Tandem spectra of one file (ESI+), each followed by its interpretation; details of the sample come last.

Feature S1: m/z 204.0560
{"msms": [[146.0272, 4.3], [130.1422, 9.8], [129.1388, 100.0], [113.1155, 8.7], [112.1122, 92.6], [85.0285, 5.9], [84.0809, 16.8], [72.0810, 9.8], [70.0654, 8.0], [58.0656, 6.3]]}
Not annotated. Retention time: 0.3 min.

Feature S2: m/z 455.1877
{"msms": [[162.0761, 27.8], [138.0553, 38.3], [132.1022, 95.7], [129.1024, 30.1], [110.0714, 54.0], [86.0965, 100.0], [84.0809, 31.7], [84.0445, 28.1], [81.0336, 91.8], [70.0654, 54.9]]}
Likely (NAG)(MUR)-None, CC(=O)NC1C(OC2C(CO)OC(O)C(N)C2OC(C)C(=O)O)OC(CO)C(O)C1O or a close isomer (C17H30N2O12, [M+H]+). Likely class: Organooxygen compounds. A better scan would help confirm this. Retention time: 0.3 min.
Peak assignments: m/z 70.0654 C4H8N+ | m/z 81.0336 C5H5O+ | m/z 84.0445 C4H6NO+ | m/z 84.0809 C5H10N+ | m/z 86.0965 C5H12N+ | m/z 129.1024 C6H13N2O+ | m/z 132.1022 C6H14NO2+ | m/z 138.0553 C7H8NO2+ | m/z 162.0761 C6H12NO4+

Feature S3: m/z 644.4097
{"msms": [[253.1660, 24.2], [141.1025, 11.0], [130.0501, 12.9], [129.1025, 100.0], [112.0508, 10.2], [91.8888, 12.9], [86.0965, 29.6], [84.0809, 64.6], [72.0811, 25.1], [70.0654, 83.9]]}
By mass alone: 141.1025 C7H13N2O+, 130.0501 C5H8NO3+, 129.1025 C6H13N2O+, 86.0965 C5H12N+, 84.0809 C5H10N+, 72.0811 C4H10N+, 70.0654 C4H8N+. Often a marker: 86.0965 (leucine or isoleucine immonium), 84.0809 (lysine or pipecolate immonium), 70.0654 (proline immonium); isomers are possible. Retention time: 0.5 min.

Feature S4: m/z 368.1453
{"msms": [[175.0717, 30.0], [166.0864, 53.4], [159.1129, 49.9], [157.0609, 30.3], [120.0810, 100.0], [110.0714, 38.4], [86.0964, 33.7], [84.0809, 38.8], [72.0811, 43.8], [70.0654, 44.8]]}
[M+H]+ of C16H21N3O7; a weak lead is Ser-Asp-Phe, NC(CO)C(=O)NC(CC(=O)O)C(=O)NC(Cc1ccccc1)C(=O)O or something close to it. A better scan would help confirm this. Retention time: 1.2 min.
Candidates for C16H21N3O7 [M+H]+, with the chance of each: Ser-Asp-Phe, NC(CO)C(=O)NC(CC(=O)O)C(=O)NC(Cc1ccccc1)C(=O)O 0.28 | none of these 0.72
Peak assignments: m/z 70.0654 C4H8N+ | m/z 72.0811 C4H10N+ | m/z 84.0809 C5H10N+ | m/z 86.0964 C5H12N+ | m/z 110.0714 C5H8N3+ | m/z 120.0810 C8H10N+ | m/z 157.0609 C6H9N2O3+ | m/z 159.1129 C7H15N2O2+ | m/z 166.0864 C9H12NO2+ | m/z 175.0717 C6H11N2O4+

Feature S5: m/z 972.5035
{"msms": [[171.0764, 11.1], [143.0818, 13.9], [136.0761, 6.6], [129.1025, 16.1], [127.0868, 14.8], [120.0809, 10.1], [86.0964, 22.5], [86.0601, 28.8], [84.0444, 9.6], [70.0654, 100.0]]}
By mass alone: 171.0764 C7H11N2O3+, 143.0818 C6H11N2O2+, 136.0761 C8H10NO+, 129.1025 C6H13N2O+, 127.0868 C6H11N2O+, 120.0809 C8H10N+, 86.0964 C5H12N+, 86.0601 C4H8NO+, 84.0444 C4H6NO+, 70.0654 C4H8N+. Often a marker: 86.0964 (leucine or isoleucine immonium), 70.0654 (proline immonium); isomers are possible. Retention time: 2.5 min.

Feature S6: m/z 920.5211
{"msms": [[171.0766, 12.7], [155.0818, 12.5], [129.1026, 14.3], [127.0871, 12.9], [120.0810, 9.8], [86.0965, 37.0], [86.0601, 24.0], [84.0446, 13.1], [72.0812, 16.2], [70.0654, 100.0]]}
By mass alone: 171.0766 C7H11N2O3+, 155.0818 C7H11N2O2+, 129.1026 C6H13N2O+, 127.0871 C6H11N2O+, 120.0810 C8H10N+, 86.0965 C5H12N+, 86.0601 C4H8NO+, 84.0446 C4H6NO+, 72.0812 C4H10N+, 70.0654 C4H8N+. Often a marker: 86.0965 (leucine or isoleucine immonium), 70.0654 (proline immonium); isomers are possible. Retention time: 2.7 min.

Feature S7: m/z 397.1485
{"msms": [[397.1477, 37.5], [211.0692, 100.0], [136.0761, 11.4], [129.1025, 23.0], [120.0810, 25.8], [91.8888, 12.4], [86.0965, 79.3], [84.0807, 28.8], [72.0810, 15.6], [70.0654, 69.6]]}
Ion C18H22N4NaO5+, likely [M+Na]+ of C18H22N4O5; structure open. Another ion of the same compound would help confirm this. Retention time: 2.8 min.
Peak assignments: m/z 70.0654 C4H8N+ | m/z 72.0810 C4H10N+ | m/z 84.0807 C5H10N+ | m/z 86.0965 C5H12N+ | m/z 120.0810 C8H10N+ | m/z 129.1025 C6H13N2O+ | m/z 136.0761 C8H10NO+ | m/z 211.0692 C7H12N2NaO4+ | m/z 397.1477 precursor

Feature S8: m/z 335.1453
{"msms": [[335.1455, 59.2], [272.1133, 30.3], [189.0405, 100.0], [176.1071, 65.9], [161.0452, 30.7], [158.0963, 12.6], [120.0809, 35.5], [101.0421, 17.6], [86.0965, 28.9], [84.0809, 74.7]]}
Tentatively Lipoyllysine, NC(CCCCNC(=O)CCCCC1CCSS1)C(=O)O (C14H26N2O3S2, [M+H]+). Likely class: Dithiolanes. Retention time: 2.8 min.
Candidates for C14H26N2O3S2 [M+H]+, with the chance of each: Lipoyllysine, NC(CCCCNC(=O)CCCCC1CCSS1)C(=O)O 0.65 | 6-amino-2-[5-(dithiolan-3-yl)pentanoylamino]hexanoic acid, NCCCCC(NC(=O)CCCCC1CCSS1)C(=O)O 0.04 | none of these 0.31
Peak assignments: m/z 84.0809 C5H10N+ | m/z 86.0965 C5H12N+ | m/z 101.0421 C5H9S+ | m/z 120.0809 C8H10N+ | m/z 158.0963 C11H12N+ | m/z 161.0452 C7H13S2+ | m/z 176.1071 C11H14NO+ | m/z 189.0405 C8H13OS2+ | m/z 272.1133 C13H22NOS2+ loss of CH5NO2 | m/z 335.1455 precursor

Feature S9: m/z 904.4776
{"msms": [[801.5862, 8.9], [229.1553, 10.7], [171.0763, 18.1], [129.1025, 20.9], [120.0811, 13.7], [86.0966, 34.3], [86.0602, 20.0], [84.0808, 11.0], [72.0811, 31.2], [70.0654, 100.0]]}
By mass alone: 171.0763 C7H11N2O3+, 129.1025 C6H13N2O+, 120.0811 C8H10N+, 86.0966 C5H12N+, 86.0602 C4H8NO+, 84.0808 C5H10N+, 72.0811 C4H10N+, 70.0654 C4H8N+. Often a marker: 86.0966 (leucine or isoleucine immonium), 70.0654 (proline immonium); isomers are possible. Retention time: 2.9 min.

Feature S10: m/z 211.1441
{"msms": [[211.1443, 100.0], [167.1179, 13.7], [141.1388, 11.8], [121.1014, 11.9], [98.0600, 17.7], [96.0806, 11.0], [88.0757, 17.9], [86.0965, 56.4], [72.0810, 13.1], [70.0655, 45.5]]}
Ion C11H19N2O2+, likely [M+H]+ of C11H18N2O2; structure open. Retention time: 3.0 min.
Candidates for C11H18N2O2 [M+H]+, with the chance of each: Cyclo(proline-leucine), CC(C)CC1NC(=O)C2CCCN2C1=O 0.28 | none of these 0.72
Peak assignments: m/z 70.0655 C4H8N+ | m/z 72.0810 C4H10N+ | m/z 86.0965 C5H12N+ | m/z 88.0757 C4H10NO+ | m/z 96.0806 C6H10N+ | m/z 98.0600 C5H8NO+ | m/z 121.1014 C9H13+ loss of C2H6N2O2 | m/z 141.1388 C8H17N2+ loss of C3H2O2 | m/z 167.1179 C9H15N2O+ loss of C2H4O | m/z 211.1443 precursor

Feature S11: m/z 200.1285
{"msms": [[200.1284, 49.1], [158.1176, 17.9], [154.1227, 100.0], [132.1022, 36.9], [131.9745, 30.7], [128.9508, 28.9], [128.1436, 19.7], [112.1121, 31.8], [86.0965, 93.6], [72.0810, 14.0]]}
Ion C10H18NO3+, likely [M+H]+ of C10H17NO3; structure open. Retention time: 3.1 min.
Peak assignments: m/z 72.0810 C4H10N+ | m/z 86.0965 C5H12N+ | m/z 112.1121 C7H14N+ loss of C3H4O3 | m/z 128.1436 C8H18N+ loss of C2O3 | m/z 132.1022 C6H14NO2+ loss of C4H4O | m/z 154.1227 C9H16NO+ loss of CH2O2 | m/z 158.1176 C8H16NO2+ loss of C2H2O | m/z 200.1284 precursor

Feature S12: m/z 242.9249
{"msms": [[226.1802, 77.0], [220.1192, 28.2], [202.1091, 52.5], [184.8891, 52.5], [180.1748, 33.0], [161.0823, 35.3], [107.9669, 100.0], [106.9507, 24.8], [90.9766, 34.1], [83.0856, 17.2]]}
Unassigned. Retention time: 7.3 min.

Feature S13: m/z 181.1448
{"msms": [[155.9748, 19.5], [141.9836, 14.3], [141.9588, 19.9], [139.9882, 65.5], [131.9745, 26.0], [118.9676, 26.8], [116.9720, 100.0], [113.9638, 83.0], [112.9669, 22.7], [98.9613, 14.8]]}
Best ion formula, uncertain: C9H17N4+. Another ion of the same compound would help confirm this. Some main peaks are unassigned, so the spectrum may be mixed. Retention time: 8.3 min.

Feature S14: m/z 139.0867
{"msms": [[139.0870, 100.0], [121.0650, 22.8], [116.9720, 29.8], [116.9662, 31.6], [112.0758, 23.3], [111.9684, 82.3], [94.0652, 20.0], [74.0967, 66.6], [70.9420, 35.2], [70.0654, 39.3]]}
Best ion formula, uncertain: C7H11N2O+. The call may need more than this one scan. Retention time: 9.8 min.

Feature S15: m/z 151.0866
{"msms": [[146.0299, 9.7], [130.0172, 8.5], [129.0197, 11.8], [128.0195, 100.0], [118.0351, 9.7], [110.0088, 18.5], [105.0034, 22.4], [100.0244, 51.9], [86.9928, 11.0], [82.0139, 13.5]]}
Best ion formula, uncertain: C8H11N2O+. Another ion of the same compound would help confirm this. Some main peaks are unassigned, so the spectrum may be mixed. Retention time: 9.8 min.

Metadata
Organism or sample type: Clostridium histolytica
Acquired on: Q Exactive
Preparation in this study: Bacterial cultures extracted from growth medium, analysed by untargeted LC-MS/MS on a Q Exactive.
Sample metadata: strain: G900142225 | Hathewaya histolytica AO25; time: 72 h; treatment: bile acids added; material: bacterial culture
Data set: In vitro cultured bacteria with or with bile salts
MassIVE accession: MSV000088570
